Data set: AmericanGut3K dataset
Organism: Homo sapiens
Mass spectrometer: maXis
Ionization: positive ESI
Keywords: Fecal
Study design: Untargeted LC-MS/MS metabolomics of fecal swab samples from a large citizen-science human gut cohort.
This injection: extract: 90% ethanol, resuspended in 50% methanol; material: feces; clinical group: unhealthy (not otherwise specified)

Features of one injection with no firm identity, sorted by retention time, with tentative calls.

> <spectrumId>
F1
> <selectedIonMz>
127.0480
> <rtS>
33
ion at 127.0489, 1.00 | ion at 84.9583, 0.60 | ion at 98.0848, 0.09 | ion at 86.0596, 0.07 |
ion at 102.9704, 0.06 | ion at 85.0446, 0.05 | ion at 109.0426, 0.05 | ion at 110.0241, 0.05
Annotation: Likely inorganic or metal-containing ion. This scan alone may not settle the call.

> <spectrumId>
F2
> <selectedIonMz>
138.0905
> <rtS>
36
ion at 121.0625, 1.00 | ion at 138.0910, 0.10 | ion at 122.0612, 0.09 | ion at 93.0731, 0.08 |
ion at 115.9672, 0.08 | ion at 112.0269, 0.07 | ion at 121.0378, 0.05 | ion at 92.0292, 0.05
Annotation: The ion is C8H12NO+. This scan alone may not settle the call.
Assigned peaks: 121.0625: C8H9O+; 138.0910: C8H12NO+ precursor

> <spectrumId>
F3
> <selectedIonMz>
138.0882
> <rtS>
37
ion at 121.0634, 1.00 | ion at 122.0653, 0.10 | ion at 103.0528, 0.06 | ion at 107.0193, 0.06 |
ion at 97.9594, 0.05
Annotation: Best ion formula, uncertain: C6H13NNaO+. Another ion of the same compound would help confirm this.

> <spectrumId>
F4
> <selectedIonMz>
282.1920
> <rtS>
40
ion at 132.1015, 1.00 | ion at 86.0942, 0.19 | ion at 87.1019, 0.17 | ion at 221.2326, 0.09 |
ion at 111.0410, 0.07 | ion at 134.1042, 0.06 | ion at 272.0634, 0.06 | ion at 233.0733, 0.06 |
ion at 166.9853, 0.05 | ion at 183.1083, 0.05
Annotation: Ion C12H28NO6+, likely [M+H]+ of C12H27NO6; structure open. This scan alone may not settle the call.
Possible structures for C12H27NO6 [M+H]+ (probability): 0.13 OCCOCCOCCOCCN(CCO)CCO; 0.05 OCCOCCNCCOCCOCCOCCO; 0.82 other
Assigned peaks: 132.1015: C6H14NO2+

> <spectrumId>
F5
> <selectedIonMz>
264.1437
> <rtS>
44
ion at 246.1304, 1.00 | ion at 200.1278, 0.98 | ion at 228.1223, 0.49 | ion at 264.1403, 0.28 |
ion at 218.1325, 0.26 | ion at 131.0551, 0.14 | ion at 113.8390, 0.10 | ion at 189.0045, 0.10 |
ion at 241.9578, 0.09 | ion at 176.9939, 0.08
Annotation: The ion is C11H22NO6+. This scan alone may not settle the call.

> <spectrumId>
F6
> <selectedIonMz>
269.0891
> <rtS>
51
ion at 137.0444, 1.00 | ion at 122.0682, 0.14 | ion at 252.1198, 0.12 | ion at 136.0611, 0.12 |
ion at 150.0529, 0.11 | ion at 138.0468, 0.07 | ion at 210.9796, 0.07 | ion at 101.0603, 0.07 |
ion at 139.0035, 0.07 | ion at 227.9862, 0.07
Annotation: Likely Inosine, O=c1nc[nH]c2c1ncn2C1OC(CO)C(O)C1O (C10H12N4O5, [M+H]+). This scan alone may not settle the call.
Possible structures for C10H12N4O5 [M+H]+ (probability): 0.84 Inosine, O=c1nc[nH]c2c1ncn2C1OC(CO)C(O)C1O; 0.16 other
Assigned peaks: 136.0611: C7H8N2O+•; 137.0444: C5H5N4O+ from *n1cnc2c(=O)nc[nH]c21; 150.0529: C8H8NO2+

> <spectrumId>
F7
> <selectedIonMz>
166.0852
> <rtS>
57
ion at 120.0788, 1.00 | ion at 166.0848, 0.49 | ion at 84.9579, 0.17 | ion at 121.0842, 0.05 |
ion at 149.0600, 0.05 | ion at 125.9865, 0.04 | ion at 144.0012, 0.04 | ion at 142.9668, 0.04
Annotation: [M+H]+ of C9H11NO2; best candidate, uncertain: Phenylalanine, NC(Cc1ccccc1)C(=O)O. This scan alone may not settle the call.
Possible structures for C9H11NO2 [M+H]+ (probability): 0.52 Phenylalanine, NC(Cc1ccccc1)C(=O)O; 0.48 other
Assigned peaks: 120.0788: C8H10N+; 166.0848: C9H12NO2+ precursor

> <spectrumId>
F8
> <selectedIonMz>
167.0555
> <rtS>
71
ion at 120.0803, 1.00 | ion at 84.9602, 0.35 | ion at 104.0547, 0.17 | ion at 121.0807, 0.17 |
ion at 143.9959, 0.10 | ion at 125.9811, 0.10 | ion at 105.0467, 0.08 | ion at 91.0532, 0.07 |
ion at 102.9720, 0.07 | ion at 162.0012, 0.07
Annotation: Small ions: 91.0532 C7H7+.

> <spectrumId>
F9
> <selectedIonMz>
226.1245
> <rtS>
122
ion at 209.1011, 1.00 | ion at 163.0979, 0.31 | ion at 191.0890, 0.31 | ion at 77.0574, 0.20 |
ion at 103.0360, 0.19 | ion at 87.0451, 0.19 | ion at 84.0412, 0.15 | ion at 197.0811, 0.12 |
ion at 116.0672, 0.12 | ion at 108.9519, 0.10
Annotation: Not annotated.

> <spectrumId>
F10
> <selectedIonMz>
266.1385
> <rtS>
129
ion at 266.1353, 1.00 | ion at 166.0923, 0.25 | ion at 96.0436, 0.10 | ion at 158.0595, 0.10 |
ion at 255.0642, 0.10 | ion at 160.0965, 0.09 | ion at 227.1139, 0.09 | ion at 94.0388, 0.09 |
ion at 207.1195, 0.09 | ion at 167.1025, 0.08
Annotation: The ion is C14H20NO4+. This scan alone may not settle the call.

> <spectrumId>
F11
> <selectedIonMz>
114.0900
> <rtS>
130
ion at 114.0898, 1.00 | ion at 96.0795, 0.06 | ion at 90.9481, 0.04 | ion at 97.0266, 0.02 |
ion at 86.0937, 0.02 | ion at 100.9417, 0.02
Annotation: Ion C6H12NO+, likely [M+H]+ of C6H11NO; structure open.

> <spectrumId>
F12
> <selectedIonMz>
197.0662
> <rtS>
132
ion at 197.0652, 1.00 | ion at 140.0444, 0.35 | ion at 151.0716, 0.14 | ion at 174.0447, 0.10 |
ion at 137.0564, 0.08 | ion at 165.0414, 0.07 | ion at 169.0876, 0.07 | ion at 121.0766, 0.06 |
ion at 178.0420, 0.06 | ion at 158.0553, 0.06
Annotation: The ion is C7H9N4O3+. This scan alone may not settle the call.

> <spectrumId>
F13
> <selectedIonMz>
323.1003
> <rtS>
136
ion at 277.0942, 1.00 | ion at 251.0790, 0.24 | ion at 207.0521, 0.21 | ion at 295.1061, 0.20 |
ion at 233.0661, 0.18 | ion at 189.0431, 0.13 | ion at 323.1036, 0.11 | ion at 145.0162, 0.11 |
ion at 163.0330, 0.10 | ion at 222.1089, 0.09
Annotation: Best ion formula, uncertain: C11H20N2O7P+. This scan alone may not settle the call.

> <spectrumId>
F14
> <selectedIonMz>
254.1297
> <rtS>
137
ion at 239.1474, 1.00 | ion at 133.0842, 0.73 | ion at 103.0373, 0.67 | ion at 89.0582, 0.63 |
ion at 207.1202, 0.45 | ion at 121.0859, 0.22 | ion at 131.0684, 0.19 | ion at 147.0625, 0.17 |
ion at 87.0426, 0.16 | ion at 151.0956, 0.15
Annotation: No annotation.

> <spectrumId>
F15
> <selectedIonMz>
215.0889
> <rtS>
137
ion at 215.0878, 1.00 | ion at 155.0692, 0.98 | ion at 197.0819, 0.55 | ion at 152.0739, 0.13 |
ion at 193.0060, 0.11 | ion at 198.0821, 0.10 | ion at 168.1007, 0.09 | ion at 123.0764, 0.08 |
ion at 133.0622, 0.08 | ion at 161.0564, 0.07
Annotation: Ion C8H16NaO5+, likely [M+Na]+ of C8H16O5; structure open.
Assigned peaks: 123.0764: C6H12NaO+; 155.0692: C8H11O3+; 215.0878: C8H16NaO5+ precursor

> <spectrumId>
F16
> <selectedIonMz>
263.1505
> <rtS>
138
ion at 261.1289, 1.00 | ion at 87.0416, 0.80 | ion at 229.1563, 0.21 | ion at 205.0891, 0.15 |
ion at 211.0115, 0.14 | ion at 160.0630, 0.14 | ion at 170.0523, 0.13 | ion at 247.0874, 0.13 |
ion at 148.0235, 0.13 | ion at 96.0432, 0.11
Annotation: Best ion formula, uncertain: C12H23O6+. This scan alone may not settle the call.

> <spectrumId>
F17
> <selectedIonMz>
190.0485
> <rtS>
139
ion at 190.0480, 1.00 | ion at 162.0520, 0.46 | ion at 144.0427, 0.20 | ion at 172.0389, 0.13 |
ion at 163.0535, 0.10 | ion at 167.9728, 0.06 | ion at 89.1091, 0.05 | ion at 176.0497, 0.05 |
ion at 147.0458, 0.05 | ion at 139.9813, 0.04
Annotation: Best ion formula, uncertain: C10H8NO3+. This scan alone may not settle the call.

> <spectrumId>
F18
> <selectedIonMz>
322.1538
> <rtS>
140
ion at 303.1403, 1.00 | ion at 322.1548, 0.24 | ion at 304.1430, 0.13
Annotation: Best ion formula, uncertain: C19H20N3O2+. This scan alone may not settle the call.

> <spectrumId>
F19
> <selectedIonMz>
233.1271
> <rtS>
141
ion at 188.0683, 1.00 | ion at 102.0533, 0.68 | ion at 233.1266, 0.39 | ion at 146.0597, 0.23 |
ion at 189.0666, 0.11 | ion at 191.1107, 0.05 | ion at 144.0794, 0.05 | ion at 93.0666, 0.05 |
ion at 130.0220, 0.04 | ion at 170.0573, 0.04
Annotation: Likely 2-(dimethylamino)-3-(1H-indol-3-yl)propanoic acid, CN(C)C(Cc1c[nH]c2ccccc12)C(=O)O (C13H16N2O2, [M+H]+). Class: Indoles and derivatives. This scan alone may not settle the call.
Possible structures for C13H16N2O2 [M+H]+ (probability): 0.73 2-(dimethylamino)-3-(1H-indol-3-yl)propanoic acid, CN(C)C(Cc1c[nH]c2ccccc12)C(=O)O; 0.27 other
Assigned peaks: 102.0533: C4H8NO2+ from *C(C(=O)O)N(C)C; 144.0794: C10H10N+; 170.0573: C11H8NO+; 188.0683: C11H10NO2+; 233.1266: C13H17N2O2+ precursor

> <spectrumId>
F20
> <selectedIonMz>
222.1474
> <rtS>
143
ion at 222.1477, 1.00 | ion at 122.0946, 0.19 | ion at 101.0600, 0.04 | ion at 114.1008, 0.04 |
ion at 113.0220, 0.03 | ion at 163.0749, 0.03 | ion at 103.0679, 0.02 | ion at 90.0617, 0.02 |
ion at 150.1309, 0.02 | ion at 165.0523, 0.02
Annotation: Best ion formula, uncertain: C13H20NO2+. This scan alone may not settle the call.
Assigned peaks: 122.0946: C8H12N+; 222.1477: C13H20NO2+ precursor

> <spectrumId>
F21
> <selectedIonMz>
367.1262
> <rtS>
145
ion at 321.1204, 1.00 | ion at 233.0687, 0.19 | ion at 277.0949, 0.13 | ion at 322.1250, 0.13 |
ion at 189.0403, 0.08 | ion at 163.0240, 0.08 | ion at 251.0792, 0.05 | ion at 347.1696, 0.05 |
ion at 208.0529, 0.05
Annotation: Best ion formula, uncertain: C20H19N2O5+. This scan alone may not settle the call.
Assigned peaks: 233.0687: C15H9N2O+; 251.0792: C15H11N2O2+; 277.0949: C17H13N2O2+; 321.1204: C19H17N2O3+

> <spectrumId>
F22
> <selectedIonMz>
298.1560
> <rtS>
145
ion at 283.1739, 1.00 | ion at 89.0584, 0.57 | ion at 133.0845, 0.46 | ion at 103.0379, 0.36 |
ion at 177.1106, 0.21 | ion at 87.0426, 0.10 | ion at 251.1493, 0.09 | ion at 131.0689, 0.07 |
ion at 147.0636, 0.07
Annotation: Small ions: 89.0584 C4H9O2+, 87.0426 C4H7O2+. Commonly read as 89.0584 (polyethylene glycol unit), though other structures fit.

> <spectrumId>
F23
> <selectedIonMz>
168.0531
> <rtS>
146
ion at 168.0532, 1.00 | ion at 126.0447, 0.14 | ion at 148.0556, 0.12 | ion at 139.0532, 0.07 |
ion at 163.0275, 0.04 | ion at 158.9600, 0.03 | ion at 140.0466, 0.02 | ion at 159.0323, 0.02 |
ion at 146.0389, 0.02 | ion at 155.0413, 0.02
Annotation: Unknown.

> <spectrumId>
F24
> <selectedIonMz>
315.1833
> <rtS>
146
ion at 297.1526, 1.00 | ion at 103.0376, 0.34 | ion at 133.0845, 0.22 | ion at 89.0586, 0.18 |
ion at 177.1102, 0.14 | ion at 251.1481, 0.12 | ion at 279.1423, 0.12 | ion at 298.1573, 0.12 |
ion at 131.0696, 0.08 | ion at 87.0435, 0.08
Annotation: Reads as magnesium adduct ion (MgC15H31O3S+).

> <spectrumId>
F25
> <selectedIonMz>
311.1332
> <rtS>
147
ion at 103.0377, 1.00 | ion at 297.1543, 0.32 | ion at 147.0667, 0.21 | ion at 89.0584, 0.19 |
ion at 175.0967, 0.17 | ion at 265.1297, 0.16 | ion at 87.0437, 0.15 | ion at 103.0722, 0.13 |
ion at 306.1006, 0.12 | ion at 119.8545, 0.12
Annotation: Best ion formula, uncertain: C12H23O9+.

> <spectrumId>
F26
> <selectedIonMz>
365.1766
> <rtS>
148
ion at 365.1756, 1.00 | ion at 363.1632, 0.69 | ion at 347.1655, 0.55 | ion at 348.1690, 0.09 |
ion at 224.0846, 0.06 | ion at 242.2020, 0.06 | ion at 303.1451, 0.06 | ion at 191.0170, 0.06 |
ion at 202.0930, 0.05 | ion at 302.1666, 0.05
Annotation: Best ion formula, uncertain: C21H22FN4O+. This scan alone may not settle the call.

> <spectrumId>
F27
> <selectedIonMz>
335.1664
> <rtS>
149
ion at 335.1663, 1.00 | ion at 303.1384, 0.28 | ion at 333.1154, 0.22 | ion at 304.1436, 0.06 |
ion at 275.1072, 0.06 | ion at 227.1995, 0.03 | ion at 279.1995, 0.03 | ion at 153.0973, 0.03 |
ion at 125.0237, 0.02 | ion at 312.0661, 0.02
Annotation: Neutral losses: CH4O to 303.1384.

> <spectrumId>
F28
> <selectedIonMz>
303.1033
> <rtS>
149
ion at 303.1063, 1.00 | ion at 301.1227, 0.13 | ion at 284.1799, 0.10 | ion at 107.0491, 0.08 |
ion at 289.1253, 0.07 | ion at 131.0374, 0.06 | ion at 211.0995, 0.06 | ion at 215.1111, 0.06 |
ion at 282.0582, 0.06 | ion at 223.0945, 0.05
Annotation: Unknown.

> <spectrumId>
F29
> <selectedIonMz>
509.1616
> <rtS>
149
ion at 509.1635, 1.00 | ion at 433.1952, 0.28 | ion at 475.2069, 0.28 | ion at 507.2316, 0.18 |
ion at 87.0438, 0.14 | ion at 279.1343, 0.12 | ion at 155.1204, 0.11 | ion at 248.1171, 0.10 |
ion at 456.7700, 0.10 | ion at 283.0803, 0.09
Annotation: Small ions: 87.0438 C4H7O2+.

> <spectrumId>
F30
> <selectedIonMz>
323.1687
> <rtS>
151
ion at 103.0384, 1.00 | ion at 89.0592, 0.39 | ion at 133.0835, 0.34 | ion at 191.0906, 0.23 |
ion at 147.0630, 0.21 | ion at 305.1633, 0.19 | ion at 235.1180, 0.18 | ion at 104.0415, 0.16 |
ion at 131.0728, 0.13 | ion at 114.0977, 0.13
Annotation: Best ion formula, uncertain: C14H27O8+.
Assigned peaks: 89.0592: C4H9O2+; 103.0384: C4H7O3+; 147.0630: C6H11O4+; 191.0906: C8H15O5+
